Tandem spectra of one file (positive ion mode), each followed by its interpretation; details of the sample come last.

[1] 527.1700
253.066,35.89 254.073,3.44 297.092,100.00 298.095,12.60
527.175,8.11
Tentative formulas, best first: C24H32O11P+ (score 0.09, explains 100%). Eluted at 38 s.

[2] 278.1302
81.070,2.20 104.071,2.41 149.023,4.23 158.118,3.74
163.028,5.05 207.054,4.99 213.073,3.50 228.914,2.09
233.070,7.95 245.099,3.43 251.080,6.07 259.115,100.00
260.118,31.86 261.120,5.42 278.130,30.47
Tentative formulas, best first: C15H21NO2P+ (score 0.84, explains 53%); C16H21ClNO+ (score 0.16, explains 43%). Top candidate: [M+H]+ of C15H20NO2P. Eluted at 39 s.

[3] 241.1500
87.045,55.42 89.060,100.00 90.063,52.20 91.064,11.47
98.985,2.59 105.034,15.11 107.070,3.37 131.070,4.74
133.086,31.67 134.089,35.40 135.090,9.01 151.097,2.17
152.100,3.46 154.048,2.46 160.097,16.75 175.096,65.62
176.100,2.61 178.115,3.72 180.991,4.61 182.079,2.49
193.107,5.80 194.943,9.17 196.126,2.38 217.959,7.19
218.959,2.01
No confident match or formula. Eluted at 42 s.

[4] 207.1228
81.071,3.51 84.960,13.01 87.045,100.00[C4H7O2+ (loss of C5H12O3)] 89.060,55.08[C4H9O2+ (loss of C5H10O3)]
101.061,9.14[C5H9O2+ (loss of C4H10O3)] 103.039,30.08[C4H7O3+ (loss of C5H12O2)] 103.076,14.33[C5H11O2+ (loss of C4H8O3)] 105.071,8.56[C8H9+ (loss of CH10O5)]
107.050,5.15[C7H7O+ (loss of C2H12O4)] 107.087,3.32 109.102,3.21 121.066,3.28
121.087,8.95[C5H13O3+ (loss of C4H6O2)] 131.070,18.23[C6H11O3+ (loss of C3H8O2)] 133.086,20.17 143.998,6.19
149.060,26.98 150.066,3.12 162.093,15.09 163.096,12.09[C7H15O4+ (loss of C2H4O)]
168.055,3.69 174.985,13.09 184.969,69.73 185.928,19.64
186.938,3.14 198.924,3.06 201.934,4.77 203.938,56.59
Likely formula C9H18O5 ([M+H]+, ion C9H19O5+). Estimated probability 0.82. Eluted at 43 s.

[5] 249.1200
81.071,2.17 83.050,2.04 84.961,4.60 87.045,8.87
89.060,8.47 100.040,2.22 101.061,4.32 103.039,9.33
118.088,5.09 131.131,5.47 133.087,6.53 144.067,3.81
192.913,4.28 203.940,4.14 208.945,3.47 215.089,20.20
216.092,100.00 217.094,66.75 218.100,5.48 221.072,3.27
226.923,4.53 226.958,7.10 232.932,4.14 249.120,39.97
Precursor loses CH4O to 217.094. By mass alone: 131.131 C5H15N4+, 118.088 C5H12NO2+, 89.060 C4H9O2+, 87.045 C4H7O2+. Eluted at 43 s.

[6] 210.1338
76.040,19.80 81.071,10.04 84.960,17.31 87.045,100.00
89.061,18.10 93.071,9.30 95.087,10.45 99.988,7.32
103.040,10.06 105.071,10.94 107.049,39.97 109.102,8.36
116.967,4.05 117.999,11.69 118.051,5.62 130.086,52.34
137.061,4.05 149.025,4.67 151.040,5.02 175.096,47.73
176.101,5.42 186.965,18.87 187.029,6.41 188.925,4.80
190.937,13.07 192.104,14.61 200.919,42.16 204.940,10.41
Precursor loses H2O + NH3 to 175.096. Tentative formulas, best first: C8H20NO5+ (score 0.56, explains 65%). Assuming C8H20NO5+: peaks explained: 175.096 C8H15O4+, 107.049 C7H7O+, 103.040 C4H7O3+, 95.087 C7H11+, 93.071 C7H9+, 89.061 C4H9O2+, 87.045 C4H7O2+, 81.071 C6H9+. Eluted at 43 s.

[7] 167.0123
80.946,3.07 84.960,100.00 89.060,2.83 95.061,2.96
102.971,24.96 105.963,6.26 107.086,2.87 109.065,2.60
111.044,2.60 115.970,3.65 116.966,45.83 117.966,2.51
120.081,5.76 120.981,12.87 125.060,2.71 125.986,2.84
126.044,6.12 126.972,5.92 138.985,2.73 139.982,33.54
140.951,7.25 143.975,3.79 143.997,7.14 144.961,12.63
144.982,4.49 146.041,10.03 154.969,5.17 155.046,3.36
Likely inorganic or metal-containing ion. Estimated probability 0.80. Eluted at 44 s.

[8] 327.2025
79.055,4.93[C6H7+] 81.071,4.79[C6H9+] 86.023,5.02 87.045,7.40[C4H7O2+]
88.113,19.41 89.060,100.00[C4H9O2+] 103.040,18.82[C4H7O3+] 107.087,7.76[C8H11+]
133.086,48.36 134.013,4.99 140.069,5.78 167.022,6.40
177.115,5.81 181.040,5.18 182.895,4.99 201.789,4.56
211.047,7.11 237.064,7.92 260.996,5.48 265.007,8.33
281.088,38.57 283.178,5.44[C12H27O7+ (loss of C2H4O)] 293.126,8.48 295.082,6.40
300.888,6.09 318.900,10.59
Likely heptaethylene glycol, OCCOCCOCCOCCOCCOCCOCCO (C14H30O8, [M+H]+). Likely class: Organooxygen compounds. Estimated probability 0.86. Eluted at 48 s.
Possible structures for C14H30O8 [M+H]+ (probability): heptaethylene glycol, OCCOCCOCCOCCOCCOCCOCCO (86%) | not listed (14%)

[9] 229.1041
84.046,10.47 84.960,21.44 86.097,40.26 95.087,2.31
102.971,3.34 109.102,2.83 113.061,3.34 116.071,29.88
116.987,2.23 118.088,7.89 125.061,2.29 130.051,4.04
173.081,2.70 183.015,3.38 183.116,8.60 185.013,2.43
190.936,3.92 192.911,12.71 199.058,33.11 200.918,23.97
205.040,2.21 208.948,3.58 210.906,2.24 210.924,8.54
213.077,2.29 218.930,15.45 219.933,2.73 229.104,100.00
By mass alone: 118.088 C5H12NO2+, 109.102 C8H13+, 95.087 C7H11+, 86.097 C5H12N+, 84.046 C4H6NO+. Commonly read as 86.097 (leucine or isoleucine immonium), 84.046 (glutamate or glutamine fragment), though other structures fit. Eluted at 51 s.

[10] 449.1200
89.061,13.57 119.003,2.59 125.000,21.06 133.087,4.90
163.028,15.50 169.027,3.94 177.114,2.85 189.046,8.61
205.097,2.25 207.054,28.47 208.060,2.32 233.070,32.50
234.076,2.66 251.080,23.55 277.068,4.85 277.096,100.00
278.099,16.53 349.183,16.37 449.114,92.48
By mass alone: 89.061 C4H9O2+. Tentative formulas, best first: C20H21N2O10+ (score 0.18, explains 89%); C21H25N2O5S2+ (score 0.17, explains 92%). Eluted at 57 s.

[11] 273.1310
84.961,2.79 87.045,21.80[C4H7O2+ (loss of C7H15NaO4)] 88.049,3.77 131.072,3.30
163.029,3.51 207.053,6.67 215.089,94.34[C8H16NaO5+ (loss of C3H6O)] 216.092,12.71
217.105,6.70 219.123,4.55[C10H19O5+ (loss of CH3NaO)] 232.928,5.34 243.088,2.69
250.942,3.90 273.135,100.00
Tentative composition C11H22NaO6+. Estimated probability 0.51. Eluted at 72 s.

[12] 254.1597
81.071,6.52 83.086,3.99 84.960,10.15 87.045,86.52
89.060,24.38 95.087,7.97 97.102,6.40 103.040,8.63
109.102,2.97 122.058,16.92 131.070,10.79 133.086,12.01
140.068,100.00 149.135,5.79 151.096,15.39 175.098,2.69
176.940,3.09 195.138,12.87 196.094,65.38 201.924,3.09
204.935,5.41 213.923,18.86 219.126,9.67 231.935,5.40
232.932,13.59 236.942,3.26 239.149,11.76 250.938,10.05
By mass alone: 97.102 C7H13+, 95.087 C7H11+, 89.060 C4H9O2+, 81.071 C6H9+. Commonly read as 89.060 (polyethylene glycol unit), though other structures fit. Eluted at 80 s.

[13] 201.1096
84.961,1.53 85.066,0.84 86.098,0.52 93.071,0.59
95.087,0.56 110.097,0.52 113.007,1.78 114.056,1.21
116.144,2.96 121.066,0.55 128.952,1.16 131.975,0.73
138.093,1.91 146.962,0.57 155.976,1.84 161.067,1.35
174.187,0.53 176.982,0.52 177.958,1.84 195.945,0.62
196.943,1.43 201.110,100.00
Unassigned. Eluted at 81 s.

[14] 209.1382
81.071,2.16 84.960,6.88 87.044,10.78[C4H7O2+ (loss of C5H14O3)] 89.060,61.96[C4H9O2+ (loss of C5H12O3)]
90.064,2.29 91.055,2.04 95.087,3.83 103.040,4.94[C4H7O3+ (loss of C5H14O2)]
103.076,100.00[C5H11O2+ (loss of C4H10O3)] 104.079,6.64 105.035,2.00 107.050,2.04
109.103,4.14[C8H13+ (loss of CH8O5)] 120.045,2.10 133.086,21.98 147.103,7.46[C7H15O3+ (loss of C2H6O2)]
149.060,7.53 150.066,3.39 151.041,4.57 185.928,7.17
185.971,2.06 186.965,13.57 190.937,6.25 192.104,11.33
200.919,18.20 203.938,25.85 209.140,11.19[precursor]
Tentatively COCCOCCOCCOCCO or a related isomer (C9H20O5, [M+H]+). Likely class: Organooxygen compounds. Estimated probability 0.52. Eluted at 82 s.
Possible structures for C9H20O5 [M+H]+ (probability): COCCOCCOCCOCCO (34%) | not listed (66%)

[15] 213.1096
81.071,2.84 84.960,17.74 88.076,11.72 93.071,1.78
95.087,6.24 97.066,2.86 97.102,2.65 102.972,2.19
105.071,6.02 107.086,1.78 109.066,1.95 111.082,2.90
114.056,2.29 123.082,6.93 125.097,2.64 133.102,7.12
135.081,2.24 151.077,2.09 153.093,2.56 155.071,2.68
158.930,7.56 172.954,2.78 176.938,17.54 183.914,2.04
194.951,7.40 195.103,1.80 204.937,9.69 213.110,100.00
By mass alone: 97.102 C7H13+, 88.076 C4H10NO+. Eluted at 88 s.

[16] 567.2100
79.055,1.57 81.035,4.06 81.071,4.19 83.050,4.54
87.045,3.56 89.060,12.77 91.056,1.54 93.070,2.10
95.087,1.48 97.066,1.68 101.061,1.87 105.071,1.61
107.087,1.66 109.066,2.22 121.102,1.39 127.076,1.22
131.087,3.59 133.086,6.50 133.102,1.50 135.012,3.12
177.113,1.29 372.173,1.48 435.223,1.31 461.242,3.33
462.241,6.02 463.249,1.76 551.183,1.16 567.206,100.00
By mass alone: 121.102 C9H13+, 107.087 C8H11+, 95.087 C7H11+, 89.060 C4H9O2+, 87.045 C4H7O2+, 81.071 C6H9+, 79.055 C6H7+. Commonly read as 89.060 (polyethylene glycol unit), though other structures fit. Eluted at 113 s.

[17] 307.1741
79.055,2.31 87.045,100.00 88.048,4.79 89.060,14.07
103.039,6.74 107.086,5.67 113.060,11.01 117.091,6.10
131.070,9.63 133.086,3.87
Tentative formulas, best first: C14H27O7+ (score 0.68, explains 94%). Top candidate: [M+H]+ of C14H26O7. Assuming C14H27O7+: assigned ions: 131.070 C6H11O3+, 117.091 C6H13O2+, 113.060 C6H9O2+, 107.086 C8H11+, 103.039 C4H7O3+, 89.060 C4H9O2+, 87.045 C4H7O2+. Eluted at 114 s.

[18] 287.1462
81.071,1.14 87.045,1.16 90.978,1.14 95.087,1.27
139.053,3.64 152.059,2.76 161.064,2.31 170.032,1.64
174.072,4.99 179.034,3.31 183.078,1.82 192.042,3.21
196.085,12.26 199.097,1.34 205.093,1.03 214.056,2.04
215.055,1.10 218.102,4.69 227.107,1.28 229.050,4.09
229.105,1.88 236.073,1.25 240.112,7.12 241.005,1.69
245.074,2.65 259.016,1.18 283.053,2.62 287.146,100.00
Precursor loses C3H9NO2 to 196.085. By mass alone: 95.087 C7H11+, 87.045 C4H7O2+, 81.071 C6H9+. Eluted at 115 s.

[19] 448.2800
87.045,100.00[C4H7O2+] 88.048,5.51 89.060,23.61[C4H9O2+] 95.050,4.29[C6H7O+]
113.060,14.51[C6H9O2+] 117.091,2.99 131.070,16.53[C6H11O3+] 133.086,12.70
157.086,3.78 175.096,6.25[C8H15O4+] 177.112,4.06 201.112,2.99
219.122,6.49[C10H19O5+] 395.227,5.16[C18H35O9+ (loss of 2 H2O + NH3)]
Tentative composition C18H42NO11+. Estimated probability 0.66. Eluted at 118 s.

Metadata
Source: Homo sapiens
Instrument: Q Exactive
Preparation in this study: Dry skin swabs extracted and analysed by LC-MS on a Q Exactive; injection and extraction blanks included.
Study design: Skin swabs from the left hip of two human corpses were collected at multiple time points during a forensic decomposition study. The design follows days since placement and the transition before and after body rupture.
This injection: material: skin swab, left hip (dry swab); clinical group: post rupture; time: 6 days since placement
Study: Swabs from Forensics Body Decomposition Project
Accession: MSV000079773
